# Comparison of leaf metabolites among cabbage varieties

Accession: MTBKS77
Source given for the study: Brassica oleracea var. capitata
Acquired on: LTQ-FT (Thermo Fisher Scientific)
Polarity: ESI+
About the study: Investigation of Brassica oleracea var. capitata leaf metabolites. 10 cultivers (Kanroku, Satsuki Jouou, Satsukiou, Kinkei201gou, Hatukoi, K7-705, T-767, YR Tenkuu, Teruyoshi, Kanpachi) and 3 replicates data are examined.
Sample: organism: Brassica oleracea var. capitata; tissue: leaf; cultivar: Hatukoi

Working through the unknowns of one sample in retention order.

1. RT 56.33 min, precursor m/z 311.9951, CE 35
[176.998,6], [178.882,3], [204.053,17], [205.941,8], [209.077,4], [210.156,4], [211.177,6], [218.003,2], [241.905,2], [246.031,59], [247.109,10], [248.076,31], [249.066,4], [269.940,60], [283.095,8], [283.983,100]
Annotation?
Likely inorganic or metal-containing ion. A better scan would help confirm this.

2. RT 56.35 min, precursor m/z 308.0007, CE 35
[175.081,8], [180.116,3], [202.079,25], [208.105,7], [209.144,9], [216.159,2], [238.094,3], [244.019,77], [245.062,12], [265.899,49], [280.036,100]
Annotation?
Likely inorganic or metal-containing ion. A better scan would help confirm this.

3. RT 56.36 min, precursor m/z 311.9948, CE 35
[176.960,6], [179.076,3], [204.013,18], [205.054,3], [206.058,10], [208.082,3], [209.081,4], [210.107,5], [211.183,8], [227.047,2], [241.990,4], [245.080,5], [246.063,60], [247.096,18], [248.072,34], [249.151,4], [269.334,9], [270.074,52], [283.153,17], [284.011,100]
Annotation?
Likely inorganic or metal-containing ion. A better scan would help confirm this.

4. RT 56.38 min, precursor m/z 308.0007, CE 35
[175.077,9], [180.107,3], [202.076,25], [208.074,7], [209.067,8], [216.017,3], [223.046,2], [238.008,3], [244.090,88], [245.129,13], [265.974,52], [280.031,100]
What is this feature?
Likely inorganic or metal-containing ion. A better scan would help confirm this.

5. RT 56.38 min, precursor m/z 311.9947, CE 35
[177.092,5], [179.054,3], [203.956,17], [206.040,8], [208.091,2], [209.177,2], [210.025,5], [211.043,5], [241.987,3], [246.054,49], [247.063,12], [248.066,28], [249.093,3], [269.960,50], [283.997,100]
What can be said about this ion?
Likely inorganic or metal-containing ion. A better scan would help confirm this.

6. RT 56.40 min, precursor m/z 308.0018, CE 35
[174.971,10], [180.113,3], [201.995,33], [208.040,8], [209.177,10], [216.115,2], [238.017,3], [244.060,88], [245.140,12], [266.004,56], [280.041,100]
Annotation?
Likely inorganic or metal-containing ion. A better scan would help confirm this.

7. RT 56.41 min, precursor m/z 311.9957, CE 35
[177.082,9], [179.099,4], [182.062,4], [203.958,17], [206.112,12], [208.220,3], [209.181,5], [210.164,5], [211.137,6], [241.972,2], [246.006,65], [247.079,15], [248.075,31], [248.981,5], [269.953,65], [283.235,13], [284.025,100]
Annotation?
Likely inorganic or metal-containing ion. A better scan would help confirm this.

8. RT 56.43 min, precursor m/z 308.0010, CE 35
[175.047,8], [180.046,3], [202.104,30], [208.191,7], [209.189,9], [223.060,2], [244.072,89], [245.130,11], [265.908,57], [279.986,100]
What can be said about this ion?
Likely inorganic or metal-containing ion. A better scan would help confirm this.

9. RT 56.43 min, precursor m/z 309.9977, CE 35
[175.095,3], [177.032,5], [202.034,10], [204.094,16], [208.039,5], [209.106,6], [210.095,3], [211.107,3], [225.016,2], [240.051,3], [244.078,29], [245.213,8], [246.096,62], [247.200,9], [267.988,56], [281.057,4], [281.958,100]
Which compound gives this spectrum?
Likely inorganic or metal-containing ion. A better scan would help confirm this.

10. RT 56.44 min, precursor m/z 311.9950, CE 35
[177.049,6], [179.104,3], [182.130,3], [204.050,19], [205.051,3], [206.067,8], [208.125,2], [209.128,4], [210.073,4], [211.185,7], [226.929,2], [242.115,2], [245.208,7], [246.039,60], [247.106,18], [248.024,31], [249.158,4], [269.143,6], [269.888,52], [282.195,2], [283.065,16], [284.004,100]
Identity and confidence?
Likely inorganic or metal-containing ion. A better scan would help confirm this.

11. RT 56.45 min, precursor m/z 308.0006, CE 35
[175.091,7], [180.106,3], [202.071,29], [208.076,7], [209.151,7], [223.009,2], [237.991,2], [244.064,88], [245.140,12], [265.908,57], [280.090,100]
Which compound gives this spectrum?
Likely inorganic or metal-containing ion. A better scan would help confirm this.

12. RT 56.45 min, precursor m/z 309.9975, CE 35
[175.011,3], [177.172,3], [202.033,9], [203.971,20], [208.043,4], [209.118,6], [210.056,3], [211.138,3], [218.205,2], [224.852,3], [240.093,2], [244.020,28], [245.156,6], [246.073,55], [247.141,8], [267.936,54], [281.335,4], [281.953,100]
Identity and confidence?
Likely inorganic or metal-containing ion. A better scan would help confirm this.

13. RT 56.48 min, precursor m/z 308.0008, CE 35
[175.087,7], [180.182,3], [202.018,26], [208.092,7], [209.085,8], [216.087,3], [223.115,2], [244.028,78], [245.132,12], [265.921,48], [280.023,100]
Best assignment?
Likely inorganic or metal-containing ion. A better scan would help confirm this.

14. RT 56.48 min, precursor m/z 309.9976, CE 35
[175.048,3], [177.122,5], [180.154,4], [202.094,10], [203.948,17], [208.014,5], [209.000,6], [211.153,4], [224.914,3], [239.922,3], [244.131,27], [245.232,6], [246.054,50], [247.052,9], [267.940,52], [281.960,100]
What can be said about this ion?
Likely inorganic or metal-containing ion. A better scan would help confirm this.

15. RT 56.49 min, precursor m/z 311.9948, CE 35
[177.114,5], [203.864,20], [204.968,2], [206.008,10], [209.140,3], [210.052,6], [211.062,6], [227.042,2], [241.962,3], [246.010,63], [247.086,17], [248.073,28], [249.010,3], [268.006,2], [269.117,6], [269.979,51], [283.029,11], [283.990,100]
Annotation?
Likely inorganic or metal-containing ion. A better scan would help confirm this.
